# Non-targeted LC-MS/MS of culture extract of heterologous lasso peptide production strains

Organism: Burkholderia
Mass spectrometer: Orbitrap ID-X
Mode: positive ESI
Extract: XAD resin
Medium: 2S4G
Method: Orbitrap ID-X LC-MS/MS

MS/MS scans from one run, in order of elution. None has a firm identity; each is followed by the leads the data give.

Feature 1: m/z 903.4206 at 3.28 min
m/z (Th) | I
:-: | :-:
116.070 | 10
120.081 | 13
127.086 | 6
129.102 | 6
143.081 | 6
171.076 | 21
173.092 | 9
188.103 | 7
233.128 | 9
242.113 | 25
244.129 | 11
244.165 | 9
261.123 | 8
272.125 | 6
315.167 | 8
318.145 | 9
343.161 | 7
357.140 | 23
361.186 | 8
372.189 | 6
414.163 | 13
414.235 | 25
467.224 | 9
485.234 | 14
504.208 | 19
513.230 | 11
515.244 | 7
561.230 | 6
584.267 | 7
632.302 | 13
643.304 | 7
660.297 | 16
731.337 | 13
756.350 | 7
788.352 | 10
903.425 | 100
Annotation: Small ions: 173.092 C7H13N2O3+, 171.076 C7H11N2O3+, 143.081 C6H11N2O2+, 120.081 C8H10N+, 116.070 C5H10NO2+. Possible markers: 120.081 (phenylalanine immonium).

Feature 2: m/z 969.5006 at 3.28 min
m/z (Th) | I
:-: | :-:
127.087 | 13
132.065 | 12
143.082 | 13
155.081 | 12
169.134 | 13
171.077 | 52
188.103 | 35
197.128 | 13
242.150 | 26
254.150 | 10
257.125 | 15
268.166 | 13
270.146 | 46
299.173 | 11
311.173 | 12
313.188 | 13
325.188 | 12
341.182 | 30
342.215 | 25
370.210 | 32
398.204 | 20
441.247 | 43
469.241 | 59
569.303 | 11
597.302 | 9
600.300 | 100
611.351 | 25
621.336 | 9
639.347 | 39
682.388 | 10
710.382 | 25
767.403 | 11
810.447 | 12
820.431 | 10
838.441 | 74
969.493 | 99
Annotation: Small ions: 171.077 C7H11N2O3+, 169.134 C9H17N2O+, 143.082 C6H11N2O2+, 132.065 C5H10NO3+.

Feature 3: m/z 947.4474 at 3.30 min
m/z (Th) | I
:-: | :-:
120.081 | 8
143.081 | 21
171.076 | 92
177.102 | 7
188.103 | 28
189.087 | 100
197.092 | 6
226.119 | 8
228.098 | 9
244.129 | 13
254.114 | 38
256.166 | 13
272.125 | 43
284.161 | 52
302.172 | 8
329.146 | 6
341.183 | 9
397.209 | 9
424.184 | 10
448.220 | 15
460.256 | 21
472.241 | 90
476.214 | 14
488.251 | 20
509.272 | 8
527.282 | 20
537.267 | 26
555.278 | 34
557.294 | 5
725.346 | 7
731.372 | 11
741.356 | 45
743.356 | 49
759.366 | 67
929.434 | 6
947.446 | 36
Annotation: Tentatively CC(C)CC(NC(=O)CNC(=O)C1CC(O)CN1C(=O)C(NC(=O)CNC(=O)C1CC(O)CN1C(=O)C(Cc1ccccc1)NC(=O)CN)C(C)O)C(=O)N1CC(O)CC1C(=O)NCC(=O)O or a related isomer (C42H62N10O15, [M+H]+). Likely class: Carboxylic acids and derivatives.
Possible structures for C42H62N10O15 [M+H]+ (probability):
- CC(C)CC(NC(=O)CNC(=O)C1CC(O)CN1C(=O)C(NC(=O)CNC(=O)C1CC(O)CN1C(=O)C(Cc1ccccc1)NC(=O)CN)C(C)O)C(=O)N1CC(O)CC1C(=O)NCC(=O)O: 0.54
- other: 0.46
Assigned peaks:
- 120.081 C8H10N+
- 143.081 C6H11N2O2+
- 171.076 C7H11N2O3+
- 177.102 C10H13N2O+
- 188.103 C7H14N3O3+
- 189.087 C7H13N2O4+
- 197.092 C9H13N2O3+
- 226.119 C10H16N3O3+
- 228.098 C9H14N3O4+
- 244.129 C10H18N3O4+
- 254.114 C11H16N3O4+
- 256.166 C12H22N3O3+
- 929.434 C42H61N10O14+
- 947.446 C42H63N10O15+ precursor

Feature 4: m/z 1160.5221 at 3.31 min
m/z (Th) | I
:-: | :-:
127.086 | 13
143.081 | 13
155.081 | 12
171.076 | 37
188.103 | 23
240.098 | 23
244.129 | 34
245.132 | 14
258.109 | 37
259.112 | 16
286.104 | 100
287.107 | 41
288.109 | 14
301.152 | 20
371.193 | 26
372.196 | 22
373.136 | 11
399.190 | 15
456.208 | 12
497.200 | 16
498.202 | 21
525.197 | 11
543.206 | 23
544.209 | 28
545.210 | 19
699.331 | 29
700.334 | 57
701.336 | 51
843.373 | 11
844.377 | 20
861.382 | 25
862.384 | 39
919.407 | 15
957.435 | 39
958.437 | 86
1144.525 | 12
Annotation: Small ions: 171.076 C7H11N2O3+, 143.081 C6H11N2O2+.

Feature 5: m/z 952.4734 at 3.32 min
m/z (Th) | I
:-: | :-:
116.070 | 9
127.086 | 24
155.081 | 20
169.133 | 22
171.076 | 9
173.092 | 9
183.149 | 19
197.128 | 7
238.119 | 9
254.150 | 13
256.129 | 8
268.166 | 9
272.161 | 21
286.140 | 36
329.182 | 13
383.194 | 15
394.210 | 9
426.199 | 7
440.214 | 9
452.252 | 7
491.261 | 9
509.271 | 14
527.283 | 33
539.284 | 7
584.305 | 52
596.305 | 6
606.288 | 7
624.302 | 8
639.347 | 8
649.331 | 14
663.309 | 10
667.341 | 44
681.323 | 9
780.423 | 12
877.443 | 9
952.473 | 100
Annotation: Precursor loses C2H5NO2 to 877.443. Small ions: 173.092 C7H13N2O3+, 171.076 C7H11N2O3+, 116.070 C5H10NO2+.

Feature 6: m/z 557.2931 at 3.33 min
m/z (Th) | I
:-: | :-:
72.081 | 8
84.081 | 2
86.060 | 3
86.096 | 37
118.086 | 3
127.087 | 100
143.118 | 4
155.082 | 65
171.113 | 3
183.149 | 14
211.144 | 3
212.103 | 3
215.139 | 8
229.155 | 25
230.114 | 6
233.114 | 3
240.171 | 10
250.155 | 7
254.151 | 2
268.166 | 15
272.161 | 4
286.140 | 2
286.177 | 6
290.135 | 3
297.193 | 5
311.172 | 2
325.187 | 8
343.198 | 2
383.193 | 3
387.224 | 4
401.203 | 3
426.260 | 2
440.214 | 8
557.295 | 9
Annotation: Ion formula probably C24H41N6O9+.
Assigned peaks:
- 72.081 C4H10N+
- 86.096 C5H12N+
- 183.149 C10H19N2O+
- 215.139 C10H19N2O3+
- 229.155 C11H21N2O3+
- 230.114 C9H16N3O4+
- 240.171 C12H22N3O2+
- 250.155 C13H20N3O2+
- 268.166 C13H22N3O3+
- 286.177 C13H24N3O4+
- 297.193 C14H25N4O3+
- 325.187 C15H25N4O4+
- 387.224 C17H31N4O6+
- 440.214 C19H30N5O7+
- 557.295 C24H41N6O9+ precursor

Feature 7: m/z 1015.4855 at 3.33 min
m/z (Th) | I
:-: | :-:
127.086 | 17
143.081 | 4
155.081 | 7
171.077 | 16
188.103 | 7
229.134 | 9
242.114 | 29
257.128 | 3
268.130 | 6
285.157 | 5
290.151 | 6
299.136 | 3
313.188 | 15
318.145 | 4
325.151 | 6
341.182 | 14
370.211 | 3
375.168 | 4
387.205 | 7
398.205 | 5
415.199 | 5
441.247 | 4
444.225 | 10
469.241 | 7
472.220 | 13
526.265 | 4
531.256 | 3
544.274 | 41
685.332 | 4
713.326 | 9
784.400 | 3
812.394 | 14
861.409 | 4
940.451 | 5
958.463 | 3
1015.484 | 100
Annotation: Precursor loses C2H5NO2 to 940.451. Small ions: 171.077 C7H11N2O3+, 143.081 C6H11N2O2+.

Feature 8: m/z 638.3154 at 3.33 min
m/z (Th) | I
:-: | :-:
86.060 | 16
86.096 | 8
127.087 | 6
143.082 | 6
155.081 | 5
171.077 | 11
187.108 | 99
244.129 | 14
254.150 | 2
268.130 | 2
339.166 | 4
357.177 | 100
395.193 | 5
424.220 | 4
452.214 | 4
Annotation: Ion C28H44N7O10+, likely [M+H]+ of C28H43N7O10; structure open.
Assigned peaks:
- 86.060 C4H8NO+
- 86.096 C5H12N+
- 143.082 C6H11N2O2+
- 171.077 C7H11N2O3+
- 187.108 C8H15N2O3+
- 244.129 C10H18N3O4+
- 452.214 C20H30N5O7+

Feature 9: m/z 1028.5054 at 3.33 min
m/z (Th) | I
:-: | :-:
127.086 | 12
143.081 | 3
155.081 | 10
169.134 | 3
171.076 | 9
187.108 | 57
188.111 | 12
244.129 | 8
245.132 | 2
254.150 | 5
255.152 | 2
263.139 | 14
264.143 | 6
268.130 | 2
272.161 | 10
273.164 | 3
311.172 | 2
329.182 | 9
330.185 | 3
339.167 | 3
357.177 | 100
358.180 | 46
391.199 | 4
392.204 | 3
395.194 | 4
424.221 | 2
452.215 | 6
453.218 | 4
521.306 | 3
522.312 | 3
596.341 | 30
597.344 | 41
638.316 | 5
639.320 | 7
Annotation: Small ions: 171.076 C7H11N2O3+.

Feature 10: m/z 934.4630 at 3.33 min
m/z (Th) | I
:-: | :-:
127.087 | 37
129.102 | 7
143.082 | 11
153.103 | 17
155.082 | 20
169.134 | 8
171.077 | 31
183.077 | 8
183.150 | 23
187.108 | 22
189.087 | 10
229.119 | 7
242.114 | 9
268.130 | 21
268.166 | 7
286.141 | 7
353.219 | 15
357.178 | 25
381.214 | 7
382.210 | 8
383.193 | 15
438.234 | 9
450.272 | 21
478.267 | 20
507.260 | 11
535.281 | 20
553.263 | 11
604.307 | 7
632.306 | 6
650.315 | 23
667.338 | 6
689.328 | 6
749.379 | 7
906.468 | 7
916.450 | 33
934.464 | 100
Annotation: Precursor loses H2O to 916.450, CO to 906.468. Small ions: 171.077 C7H11N2O3+, 169.134 C9H17N2O+, 153.103 C8H13N2O+, 143.082 C6H11N2O2+, 129.102 C6H13N2O+.

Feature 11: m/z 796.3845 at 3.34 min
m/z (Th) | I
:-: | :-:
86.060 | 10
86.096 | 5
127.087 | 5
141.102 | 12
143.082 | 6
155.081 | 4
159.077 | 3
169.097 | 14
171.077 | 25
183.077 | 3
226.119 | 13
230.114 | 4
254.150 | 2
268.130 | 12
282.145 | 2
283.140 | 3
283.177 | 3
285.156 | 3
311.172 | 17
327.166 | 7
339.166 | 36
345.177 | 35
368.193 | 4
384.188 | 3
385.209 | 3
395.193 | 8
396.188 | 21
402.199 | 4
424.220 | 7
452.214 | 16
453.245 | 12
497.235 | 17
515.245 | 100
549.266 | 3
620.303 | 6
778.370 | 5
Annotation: Ion formula probably C34H54N9O13+.
Assigned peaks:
- 86.060 C4H8NO+
- 86.096 C5H12N+
- 141.102 C7H13N2O+
- 143.082 C6H11N2O2+
- 169.097 C8H13N2O2+
- 171.077 C7H11N2O3+
- 226.119 C10H16N3O3+
- 230.114 C9H16N3O4+

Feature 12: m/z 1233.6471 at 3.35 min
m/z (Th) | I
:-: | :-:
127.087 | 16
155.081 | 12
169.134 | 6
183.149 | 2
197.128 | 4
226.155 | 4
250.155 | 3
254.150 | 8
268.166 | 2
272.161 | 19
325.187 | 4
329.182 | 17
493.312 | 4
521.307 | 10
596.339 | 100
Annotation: Small ions: 169.134 C9H17N2O+.

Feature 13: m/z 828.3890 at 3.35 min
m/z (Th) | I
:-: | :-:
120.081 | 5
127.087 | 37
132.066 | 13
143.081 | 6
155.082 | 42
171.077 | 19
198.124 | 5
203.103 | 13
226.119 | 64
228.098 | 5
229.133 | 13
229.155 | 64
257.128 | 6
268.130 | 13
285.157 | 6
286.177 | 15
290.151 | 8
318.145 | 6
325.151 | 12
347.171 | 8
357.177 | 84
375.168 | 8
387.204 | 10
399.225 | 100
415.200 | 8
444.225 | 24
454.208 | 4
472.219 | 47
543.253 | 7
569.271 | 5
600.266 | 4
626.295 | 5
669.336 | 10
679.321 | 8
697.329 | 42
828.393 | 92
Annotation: Small ions: 171.077 C7H11N2O3+, 143.081 C6H11N2O2+, 132.066 C5H10NO3+.

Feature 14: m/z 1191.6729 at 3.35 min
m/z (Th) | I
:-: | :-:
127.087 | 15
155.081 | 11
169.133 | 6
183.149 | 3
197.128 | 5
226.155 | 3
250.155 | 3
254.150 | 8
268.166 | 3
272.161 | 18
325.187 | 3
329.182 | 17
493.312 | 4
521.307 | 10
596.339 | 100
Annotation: Ion formula probably C54H91N14O16+. This ion alone may not settle the call. Much of the strong signal is not assigned to this ion.

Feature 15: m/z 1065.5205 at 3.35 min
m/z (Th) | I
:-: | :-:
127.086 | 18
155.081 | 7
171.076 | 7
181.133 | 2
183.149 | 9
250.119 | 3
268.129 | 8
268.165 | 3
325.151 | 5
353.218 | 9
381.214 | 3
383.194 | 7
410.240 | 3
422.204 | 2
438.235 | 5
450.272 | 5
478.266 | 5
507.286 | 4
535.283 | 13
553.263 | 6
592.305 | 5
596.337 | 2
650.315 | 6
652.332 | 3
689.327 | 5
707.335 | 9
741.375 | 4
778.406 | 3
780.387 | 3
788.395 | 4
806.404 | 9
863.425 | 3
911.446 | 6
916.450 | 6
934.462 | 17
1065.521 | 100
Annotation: Small ions: 171.076 C7H11N2O3+.

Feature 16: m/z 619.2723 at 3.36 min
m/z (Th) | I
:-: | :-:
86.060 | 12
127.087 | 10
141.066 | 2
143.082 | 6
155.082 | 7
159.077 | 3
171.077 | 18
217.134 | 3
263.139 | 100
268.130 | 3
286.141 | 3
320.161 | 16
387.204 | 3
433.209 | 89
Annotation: Ion formula probably C28H39N6O10+. This ion alone may not settle the call.
Assigned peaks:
- 86.060 C4H8NO+
- 143.082 C6H11N2O2+
- 171.077 C7H11N2O3+
- 263.139 C14H19N2O3+
- 320.161 C16H22N3O4+
